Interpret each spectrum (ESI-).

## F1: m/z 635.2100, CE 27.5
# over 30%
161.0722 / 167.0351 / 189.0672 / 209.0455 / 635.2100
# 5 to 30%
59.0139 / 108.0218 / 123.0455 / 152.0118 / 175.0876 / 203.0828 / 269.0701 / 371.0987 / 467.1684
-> Ranked ion formulas (unconfirmed): C29H35N2O14- (score 0.71, explains 100%). If right, neutral C29H36N2O14, [M-H]-. If C29H35N2O14-: peaks explained: 467.1684 C21H27N2O10-, 371.0987 C16H19O10-, 209.0455 C10H9O5-, 203.0828 C11H11N2O2-, 189.0672 C10H9N2O2-, 175.0876 C10H11N2O-, 167.0351 C8H7O4-, 161.0722 C9H9N2O-, 123.0455 C7H7O2-, 59.0139 C2H3O2-. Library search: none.

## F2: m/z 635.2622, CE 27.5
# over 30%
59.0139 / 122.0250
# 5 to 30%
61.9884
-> By mass alone: 59.0139 C2H3O2-. Ranked ion formulas (unconfirmed): C34H39N2O10- (score 0.12, explains 93%). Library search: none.

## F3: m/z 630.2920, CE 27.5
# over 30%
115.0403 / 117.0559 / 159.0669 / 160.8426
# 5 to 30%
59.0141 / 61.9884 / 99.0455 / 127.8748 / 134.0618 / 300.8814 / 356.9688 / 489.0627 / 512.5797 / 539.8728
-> Ranked ion formulas (unconfirmed): C33H44NO11- (score 0.62, explains 57%). If C33H44NO11-: fragments: 159.0669 C7H11O4-, 134.0618 C8H8NO-, 117.0559 C5H9O3-, 115.0403 C5H7O3-, 99.0455 C5H7O2-, 59.0141 C2H3O2-. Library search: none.

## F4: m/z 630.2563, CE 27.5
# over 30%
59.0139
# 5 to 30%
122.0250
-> Ranked ion formulas (unconfirmed): C32H40NO12- (score 0.63, explains 92%). If right, neutral C32H41NO12, [M-H]-. If C32H40NO12-: peaks explained: 122.0250 C6H4NO2-, 59.0139 C2H3O2-. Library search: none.

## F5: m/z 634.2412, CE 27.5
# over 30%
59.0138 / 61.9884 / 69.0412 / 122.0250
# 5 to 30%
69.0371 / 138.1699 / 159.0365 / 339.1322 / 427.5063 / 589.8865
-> By mass alone: 59.0138 C2H3O2-. Ranked ion formulas (unconfirmed): C33H36N3O10- (score 0.26, explains 61%). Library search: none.

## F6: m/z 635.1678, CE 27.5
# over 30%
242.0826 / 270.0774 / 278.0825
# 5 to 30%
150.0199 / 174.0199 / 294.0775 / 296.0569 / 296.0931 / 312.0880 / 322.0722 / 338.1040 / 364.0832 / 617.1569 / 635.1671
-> Neutral losses: H2O to 617.1569. Ranked ion formulas (unconfirmed): C35H27N2O10- (score 0.08, explains 100%). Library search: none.

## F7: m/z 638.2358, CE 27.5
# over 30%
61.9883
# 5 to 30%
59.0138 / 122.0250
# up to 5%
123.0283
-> By mass alone: 59.0138 C2H3O2-. Ranked ion formulas (unconfirmed): C32H36N3O11- (score 0.22, explains 75%). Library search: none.

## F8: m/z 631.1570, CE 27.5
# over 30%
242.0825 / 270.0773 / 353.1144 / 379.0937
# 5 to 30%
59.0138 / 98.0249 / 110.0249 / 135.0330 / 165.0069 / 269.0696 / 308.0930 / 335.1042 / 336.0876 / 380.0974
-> By mass alone: 110.0249 C5H4NO2-, 98.0249 C4H4NO2-, 59.0138 C2H3O2-. Ranked ion formulas (unconfirmed): C32H27N2O12- (score 0.32, explains 100%). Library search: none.

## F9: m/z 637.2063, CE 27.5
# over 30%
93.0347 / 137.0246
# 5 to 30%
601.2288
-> Ion formula probably C31H38ClO12-.
Peak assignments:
- 93.0347 = C6H5O-
- 137.0246 = C7H5O3-
- 601.2288 = C31H37O12-

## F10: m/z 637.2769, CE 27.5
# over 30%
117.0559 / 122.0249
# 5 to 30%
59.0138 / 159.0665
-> Ion formula probably C34H41N2O10-.
Peak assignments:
- 59.0138 = C2H3O2-
- 117.0559 = C5H9O3-
- 122.0249 = C6H4NO2-
- 159.0665 = C7H11O4-

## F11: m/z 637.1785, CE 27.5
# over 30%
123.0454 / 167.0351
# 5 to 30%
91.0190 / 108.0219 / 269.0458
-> C29H33O16-; most likely C29H34O16 as [M-H]-. No structure assigned.
Peak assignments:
- 123.0454 = C7H7O2-
- 167.0351 = C8H7O4-
- 269.0458 = C15H9O5-

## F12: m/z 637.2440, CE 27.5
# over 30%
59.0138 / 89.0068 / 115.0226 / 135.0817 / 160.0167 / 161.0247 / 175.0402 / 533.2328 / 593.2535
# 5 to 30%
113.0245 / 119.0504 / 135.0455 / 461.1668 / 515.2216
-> Neutral losses: CO2 to 593.2535. By mass alone: 135.0817 C9H11O-, 113.0245 C5H5O3-, 59.0138 C2H3O2-. Formula: undetermined. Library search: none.

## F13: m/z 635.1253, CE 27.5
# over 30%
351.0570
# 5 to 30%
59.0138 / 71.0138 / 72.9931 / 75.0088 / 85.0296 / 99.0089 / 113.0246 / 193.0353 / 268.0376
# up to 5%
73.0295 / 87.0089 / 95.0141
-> Tentatively acacetin 7-glucuronosyl-(1->2)-glucuronide, COc1ccc(-c2cc(=O)c3c(O)cc(OC4OC(C(=O)O)C(O)C(O)C4OC4OC(C(=O)O)C(O)C(O)C4O)cc3o2)cc1 or a related isomer (C28H28O17, [M-H]-).
Peak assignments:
- 59.0138 = C2H3O2-
- 71.0138 = C3H3O2-
- 72.9931 = C2HO3-
- 73.0295 = C3H5O2-
- 75.0088 = C2H3O3-
- 85.0296 = C4H5O2-
- 87.0089 = C3H3O3-
- 95.0141 = C5H3O2-
- 99.0089 = C4H3O3-
- 113.0246 = C5H5O3-
- 193.0353 = C6H9O7-
- 268.0376 = C15H8O5-•
- 351.0570 = C12H15O12-
Possible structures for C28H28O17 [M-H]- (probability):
- 0.11 acacetin 7-glucuronosyl-(1->2)-glucuronide, COc1ccc(-c2cc(=O)c3c(O)cc(OC4OC(C(=O)O)C(O)C(O)C4OC4OC(C(=O)O)C(O)C(O)C4O)cc3o2)cc1
- 0.03 COc1ccc(-c2cc(=O)c3c(O)c(OC4OC(C(=O)O)C(O)C(O)C4OC4OC(C(=O)O)C(O)C(O)C4O)ccc3o2)cc1
- 0.86 other

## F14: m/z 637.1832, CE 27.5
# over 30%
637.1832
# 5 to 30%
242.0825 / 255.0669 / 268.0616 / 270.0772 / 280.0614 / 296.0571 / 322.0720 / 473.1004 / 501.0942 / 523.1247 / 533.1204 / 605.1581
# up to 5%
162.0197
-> Neutral losses: CH4O to 605.1581. Ranked ion formulas (unconfirmed): C35H29N2O10- (score 0.24, explains 92%). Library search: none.

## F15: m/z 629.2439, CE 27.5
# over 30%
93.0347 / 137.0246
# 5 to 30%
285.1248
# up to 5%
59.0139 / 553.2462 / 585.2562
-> C29H41O15-; most likely C29H42O15 as [M-H]-. No structure assigned.
Peak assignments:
- 59.0139 = C2H3O2-
- 93.0347 = C6H5O-
- 137.0246 = C7H5O3-
- 585.2562 = C28H41O13-

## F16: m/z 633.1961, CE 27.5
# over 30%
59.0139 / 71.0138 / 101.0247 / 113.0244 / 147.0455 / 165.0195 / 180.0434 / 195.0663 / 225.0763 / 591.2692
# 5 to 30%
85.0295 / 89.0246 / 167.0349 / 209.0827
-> By mass alone: 113.0244 C5H5O3-, 101.0247 C4H5O3-, 89.0246 C3H5O3-, 85.0295 C4H5O2-, 71.0138 C3H3O2-, 59.0139 C2H3O2-. Formula: undetermined. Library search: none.

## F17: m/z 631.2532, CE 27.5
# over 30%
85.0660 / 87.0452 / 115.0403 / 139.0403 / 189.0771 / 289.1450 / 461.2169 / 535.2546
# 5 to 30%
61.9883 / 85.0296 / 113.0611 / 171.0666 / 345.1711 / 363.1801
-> By mass alone: 171.0666 C8H11O4-, 139.0403 C7H7O3-, 115.0403 C5H7O3-, 113.0611 C6H9O2-, 87.0452 C4H7O2-, 85.0660 C5H9O-, 85.0296 C4H5O2-. Formula: undetermined. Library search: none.

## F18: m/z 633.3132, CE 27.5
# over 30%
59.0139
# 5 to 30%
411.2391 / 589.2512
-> Ion formula probably C30H49O14-.
Peak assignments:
- 59.0139 = C2H3O2-
- 411.2391 = C22H35O7-
- 589.2512 = C27H41O14-

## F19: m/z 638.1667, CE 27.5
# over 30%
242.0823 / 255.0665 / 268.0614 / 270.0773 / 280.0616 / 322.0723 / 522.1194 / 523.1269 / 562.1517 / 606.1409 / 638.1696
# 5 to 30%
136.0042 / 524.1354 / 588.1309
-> Neutral losses: CH4O to 606.1409. Ranked ion formulas (unconfirmed): C35H28NO11- (score 0.69, explains 100%). If right, neutral C35H29NO11, [M-H]-. If C35H28NO11-: assigned ions: 606.1409 C34H24NO10-, 588.1309 C34H22NO9-, 562.1517 C33H24NO8-, 524.1354 C30H22NO8-, 523.1269 C27H23O11-, 522.1194 C30H20NO8-, 322.0723 C18H12NO5-, 280.0616 C16H10NO4-, 270.0773 C15H12NO4-, 268.0614 C15H10NO4-, 255.0665 C15H11O4-, 242.0823 C14H12NO3-. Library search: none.

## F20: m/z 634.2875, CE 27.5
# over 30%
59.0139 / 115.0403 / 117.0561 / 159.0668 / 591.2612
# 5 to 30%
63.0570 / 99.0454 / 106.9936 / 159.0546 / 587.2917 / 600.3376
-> By mass alone: 159.0668 C7H11O4-, 117.0561 C5H9O3-, 115.0403 C5H7O3-, 99.0454 C5H7O2-, 59.0139 C2H3O2-. Formula: undetermined. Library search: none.

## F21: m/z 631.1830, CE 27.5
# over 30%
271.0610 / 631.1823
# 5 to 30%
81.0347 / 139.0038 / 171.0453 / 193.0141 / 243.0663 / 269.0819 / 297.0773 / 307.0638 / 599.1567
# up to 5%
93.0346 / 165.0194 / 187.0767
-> Ion formula probably C34H31O12-.
Peak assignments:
- 81.0347 = C5H5O-
- 93.0346 = C6H5O-
- 165.0194 = C8H5O4-
- 171.0453 = C11H7O2-
- 187.0767 = C12H11O2-
- 193.0141 = C9H5O5-
- 243.0663 = C14H11O4-
- 269.0819 = C16H13O4-
- 271.0610 = C15H11O5-
- 297.0773 = C17H13O5-
- 599.1567 = C33H27O11-
- 631.1823 = C34H31O12- (precursor)

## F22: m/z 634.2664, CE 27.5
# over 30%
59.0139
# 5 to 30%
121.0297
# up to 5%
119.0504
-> Ranked ion formulas (unconfirmed): C35H40NO10- (score 0.59, explains 93%). If right, neutral C35H41NO10, [M-H]-. If C35H40NO10-: fragments: 121.0297 C7H5O2-, 119.0504 C8H7O-, 59.0139 C2H3O2-. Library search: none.

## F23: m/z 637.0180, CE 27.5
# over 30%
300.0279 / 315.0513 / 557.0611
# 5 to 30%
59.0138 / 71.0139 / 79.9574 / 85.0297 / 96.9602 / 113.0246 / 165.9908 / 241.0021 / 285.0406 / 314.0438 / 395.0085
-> C22H21O18S2-; most likely C22H22O18S2 as [M-H]-. No structure assigned. Likely class: Flavonoids.
Peak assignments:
- 59.0138 = C2H3O2-
- 71.0139 = C3H3O2-
- 85.0297 = C4H5O2-
- 96.9602 = HO4S-
- 113.0246 = C5H5O3-
- 241.0021 = C6H9O8S-
- 285.0406 = C15H9O6-
- 395.0085 = C16H11O10S-
- 557.0611 = C22H21O15S-

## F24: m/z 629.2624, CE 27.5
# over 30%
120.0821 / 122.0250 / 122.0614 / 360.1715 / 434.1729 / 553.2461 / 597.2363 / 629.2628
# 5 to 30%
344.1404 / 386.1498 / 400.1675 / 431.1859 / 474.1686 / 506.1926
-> Ion formula probably C34H37N4O8-.
Peak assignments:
- 120.0821 = C8H10N-
- 122.0250 = C6H4NO2-
- 122.0614 = C7H8NO-
- 344.1404 = C21H18N3O2-
- 360.1715 = C22H22N3O2-
- 386.1498 = C20H22N2O6-•
- 400.1675 = C24H22N3O3-
- 431.1859 = C27H27O5-
- 434.1729 = C24H24N3O5-
- 474.1686 = C26H24N3O6-
- 506.1926 = C27H28N3O7-
- 553.2461 = C32H33N4O5-
- 597.2363 = C33H33N4O7-
- 629.2628 = C34H37N4O8- (precursor)

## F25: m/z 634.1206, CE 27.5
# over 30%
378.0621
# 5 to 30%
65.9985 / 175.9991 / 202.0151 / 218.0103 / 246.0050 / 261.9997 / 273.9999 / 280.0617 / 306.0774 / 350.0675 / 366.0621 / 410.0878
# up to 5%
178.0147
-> Ion formula probably C31H24NO14-.
Peak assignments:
- 65.9985 = C3NO-
- 280.0617 = C16H10NO4-
- 306.0774 = C18H12NO4-
- 350.0675 = C19H12NO6-
- 366.0621 = C19H12NO7-
- 378.0621 = C20H12NO7-
- 410.0878 = C21H16NO8-

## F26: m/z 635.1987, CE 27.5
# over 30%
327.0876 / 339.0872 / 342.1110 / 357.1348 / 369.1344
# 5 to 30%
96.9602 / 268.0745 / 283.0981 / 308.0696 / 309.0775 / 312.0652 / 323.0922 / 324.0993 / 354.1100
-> C30H35O15-; most likely C30H36O15 as [M-H]-. No structure assigned.
Peak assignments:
- 268.0745 = C16H12O4-•
- 283.0981 = C17H15O4-
- 309.0775 = C18H13O5-
- 312.0652 = C17H12O6-•
- 323.0922 = C19H15O5-
- 327.0876 = C18H15O6-
- 339.0872 = C19H15O6-
- 342.1110 = C19H18O6-•
- 357.1348 = C20H21O6-
- 369.1344 = C21H21O6-

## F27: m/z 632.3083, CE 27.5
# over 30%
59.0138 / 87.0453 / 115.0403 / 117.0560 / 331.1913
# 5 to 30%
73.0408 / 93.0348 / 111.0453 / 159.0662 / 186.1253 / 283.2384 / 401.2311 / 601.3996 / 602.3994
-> By mass alone: 117.0560 C5H9O3-, 115.0403 C5H7O3-, 111.0453 C6H7O2-, 93.0348 C6H5O-, 87.0453 C4H7O2-, 73.0408 C2H5N2O-, 59.0138 C2H3O2-. Formula: undetermined. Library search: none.

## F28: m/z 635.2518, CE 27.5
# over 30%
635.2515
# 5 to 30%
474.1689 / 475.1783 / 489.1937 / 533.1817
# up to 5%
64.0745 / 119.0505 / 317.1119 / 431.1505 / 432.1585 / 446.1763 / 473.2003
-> Ion formula probably C36H35N4O7-.
Peak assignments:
- 119.0505 = C8H7O-
- 446.1763 = C30H24NO3-
- 489.1937 = C30H25N4O3-
- 635.2515 = C36H35N4O7- (precursor)

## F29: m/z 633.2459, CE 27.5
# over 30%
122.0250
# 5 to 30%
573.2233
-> C34H37N2O10-; most likely C34H38N2O10 as [M-H]-. No structure assigned. Likely class: Prenol lipids.
Peak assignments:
- 122.0250 = C6H4NO2-
- 573.2233 = C32H33N2O8-

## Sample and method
Study organism: Scutellaria barbata
MS platform: Q Exactive
Project: Reference metabolome of Scutellaria barbata, several tissues, redundant spectra removed
